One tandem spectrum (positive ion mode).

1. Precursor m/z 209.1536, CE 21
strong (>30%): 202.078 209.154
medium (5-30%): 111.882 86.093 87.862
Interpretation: Best ion formula, uncertain: C13H21O2+. RT = 0.3 min

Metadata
Species: Homo sapiens; human cytomegalovirus
MS platform: Thermo Orbitrap Exploris 240
This injection: time: 72 hours post infection; treatment: HCMV infection with phosphonoacetic acid; strain: primary human foreskin fibroblasts (HFF); method: positive mode, reversed phase C18; material: cultured primary fibroblast cells; dose: 100 ug/mL
Data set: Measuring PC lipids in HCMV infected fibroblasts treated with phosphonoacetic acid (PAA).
